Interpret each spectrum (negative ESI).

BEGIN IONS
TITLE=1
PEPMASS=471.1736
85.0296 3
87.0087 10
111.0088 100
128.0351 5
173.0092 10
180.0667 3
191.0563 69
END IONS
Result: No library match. Ranked ion formulas (unconfirmed): C19H27N4O10- 0.28. By mass alone: 128.0351 C5H6NO3-, 111.0088 C5H3O3-, 87.0087 C3H3O3-. Collision energy 27.5.

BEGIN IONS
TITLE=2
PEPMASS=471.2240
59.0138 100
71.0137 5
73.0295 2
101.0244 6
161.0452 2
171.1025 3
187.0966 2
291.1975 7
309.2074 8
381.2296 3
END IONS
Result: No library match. Ranked ion formulas (unconfirmed): C24H31N4O6- 0.10. By mass alone: 101.0244 C4H5O3-, 71.0137 C3H3O2-, 59.0138 C2H3O2-. Collision energy 27.5.

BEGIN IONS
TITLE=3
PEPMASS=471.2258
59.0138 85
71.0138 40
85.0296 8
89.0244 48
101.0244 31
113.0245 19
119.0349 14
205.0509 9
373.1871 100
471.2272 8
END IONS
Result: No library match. Formula: undetermined. By mass alone: 113.0245 C5H5O3-, 101.0244 C4H5O3-, 89.0244 C3H5O3-, 85.0296 C4H5O2-, 71.0138 C3H3O2-, 59.0138 C2H3O2-. Collision energy 27.5.

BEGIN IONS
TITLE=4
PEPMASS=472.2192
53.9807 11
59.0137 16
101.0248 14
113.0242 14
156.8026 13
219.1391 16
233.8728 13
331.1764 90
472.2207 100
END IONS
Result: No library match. Ranked ion formulas (unconfirmed): C22H34NO10- 0.83; C23H38NO5S2- 0.11. If right, neutral C22H35NO10, [M-H]-. Assuming C22H34NO10-: main product ions: 331.1764 C16H27O7-, 219.1391 C14H19O2-, 113.0242 C5H5O3-, 101.0248 C4H5O3-, 59.0137 C2H3O2-. Collision energy 27.5.

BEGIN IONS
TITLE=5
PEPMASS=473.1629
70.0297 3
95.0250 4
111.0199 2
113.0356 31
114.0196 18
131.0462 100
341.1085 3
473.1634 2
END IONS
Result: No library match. Formula: undetermined. By mass alone: 114.0196 C4H4NO3-, 113.0356 C4H5N2O2-. Collision energy 27.5.

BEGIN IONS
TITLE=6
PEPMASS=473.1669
59.0138 9 C2H3O2-
89.0244 6 C3H5O3-
101.0245 5 C4H5O3-
134.0375 24 C8H6O2-•
160.0166 42
175.0401 100 C10H7O3-
191.0720 5 C11H11O3-
193.0507 34 C10H9O4-
235.0606 6 C12H11O5-
473.1671 92 C21H29O12- (precursor)
END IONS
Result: [M-H]- of C21H30O12; a weak lead is 6-Feruloylglucose 2,3,4-trihydroxy-3-methylbutylglycoside, COc1cc(C=CC(=O)OCC2OC(OCC(O)C(C)(O)CO)C(O)C(O)C2O)ccc1O or something close to it. Confidence 0.52. Collision energy 27.5.
Chance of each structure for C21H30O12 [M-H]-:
6-Feruloylglucose 2,3,4-trihydroxy-3-methylbutylglycoside, COc1cc(C=CC(=O)OCC2OC(OCC(O)C(C)(O)CO)C(O)C(O)C2O)ccc1O (7%)
COc1cc(C=CC(=O)OCC2OC(OCC(C)(O)C(O)CO)C(O)C(O)C2O)ccc1O (in silico) (3%)
other (90%)

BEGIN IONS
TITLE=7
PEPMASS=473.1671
59.0139 6 C2H3O2-
101.0246 6 C4H5O3-
113.0245 9 C5H5O3-
134.0374 24 C8H6O2-•
160.0167 36
175.0401 100 C10H7O3-
191.0724 6 C11H11O3-
193.0508 31 C10H9O4-
235.0616 14 C12H11O5-
473.1695 91 C21H29O12- (precursor)
END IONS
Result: [M-H]- of C21H30O12; a weak lead is 6-Feruloylglucose 2,3,4-trihydroxy-3-methylbutylglycoside, COc1cc(C=CC(=O)OCC2OC(OCC(O)C(C)(O)CO)C(O)C(O)C2O)ccc1O or something close to it. Class: Fatty Acyls. Confidence 0.52. Collision energy 27.5.
Chance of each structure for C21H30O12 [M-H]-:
6-Feruloylglucose 2,3,4-trihydroxy-3-methylbutylglycoside, COc1cc(C=CC(=O)OCC2OC(OCC(O)C(C)(O)CO)C(O)C(O)C2O)ccc1O (7%)
COc1cc(C=CC(=O)OCC2OC(OCC(C)(O)C(O)CO)C(O)C(O)C2O)ccc1O (in silico) (3%)
other (90%)

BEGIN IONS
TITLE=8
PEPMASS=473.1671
59.0138 11 C2H3O2-
61.9883 4
67.0188 4 C4H3O-
85.0294 15 C4H5O2-
89.0244 5 C3H5O3-
101.0244 4 C4H5O3-
111.0088 100 C5H3O3-
115.0401 3
177.0920 5 C11H13O2-
473.1614 35 C21H29O12- (precursor)
END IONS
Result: C21H29O12-; most likely C21H30O12 as [M-H]-. No structure assigned. Confidence 0.77. Collision energy 27.5.

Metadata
Source given for the study: Coptis chinensis
Instrument: Q Exactive
Study: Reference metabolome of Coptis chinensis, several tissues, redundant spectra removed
